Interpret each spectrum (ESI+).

Scan(SpectrumId="F1", Precursor=441.2244, Z="1+", msms=[(112.1125, 17, "C7H14N+"), (120.0811, 14, "C8H10N+"), (146.0966, 34, "C10H12N+"), (198.0915, 30, "C13H12NO+"), (259.1806, 17, "C16H23N2O+"), (264.1234, 13, "C14H18NO4+"), (305.1861, 87, "C17H25N2O3+"), (357.1812, 100, "C20H25N2O4+"), (387.1917, 35, "C21H27N2O5+"), (405.2023, 40, "C21H29N2O6+")])
Annotation: Likely formula C21H32N2O8 ([M+H]+, ion C21H33N2O8+). Class: Carboxylic acids and derivatives. Estimated probability 0.86. Elutes at 3.5 min.

Scan(SpectrumId="F2", Precursor=493.2839, Z="1+", msms=[(84.0815, 9, "C5H10N+"), (86.0972, 6, "C5H12N+"), (98.0970, 9, "C6H12N+"), (119.0496, 8, "C8H7O+"), (155.1181, 18, "C8H15N2O+"), (229.2025, 8, "C11H25N4O+"), (251.0706, 14, "C16H11O3+"), (265.0863, 29, "C17H13O3+"), (464.2546, 11, "C27H34N3O4+"), (493.2829, 100, "C28H37N4O4+ precursor")])
Annotation: Likely formula C28H36N4O4 ([M+H]+, ion C28H37N4O4+). A better scan would help confirm this. Estimated probability 0.81. Elutes at 3.6 min.
Ranked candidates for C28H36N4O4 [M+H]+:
O=C1C2c3cc(ccc3OC2c2ccc(O)cc2)C2CC(O)=NCCCN1CCCCNCCCN2: 0.28
O=C1CC2NCCCNCCCCN(CCCN1)C(=O)C=Cc1ccc(O)c(c1)Oc1ccc2cc1: 0.10
O=C1CC2NCCCNCCCCN(CCCN1)C(=O)C1c3c(cccc32)OC1c1ccc(O)cc1: 0.09
O=C1CC2NCCCCNCCCN(CCCN1)C(=O)C1c3cc2ccc3OC1c1ccc(O)cc1: 0.05
other: 0.48

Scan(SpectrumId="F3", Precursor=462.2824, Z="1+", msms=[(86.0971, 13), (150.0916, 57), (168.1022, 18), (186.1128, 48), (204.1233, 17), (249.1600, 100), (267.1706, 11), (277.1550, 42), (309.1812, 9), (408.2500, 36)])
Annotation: Mass differences fit 3 H2O to 408.2500. Small ions: 86.0971 C5H12N+. Elutes at 3.5 min.

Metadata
Species: Mus musculus
Mass spectrometer: Q Exactive
Preparation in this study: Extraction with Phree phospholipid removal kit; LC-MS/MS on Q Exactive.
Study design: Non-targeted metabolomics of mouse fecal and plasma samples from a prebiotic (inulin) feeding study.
Material: feces
Treatment: inulin prebiotic
Extract: Phree phospholipid removal kit
Title: Plasma and Fecal Samples
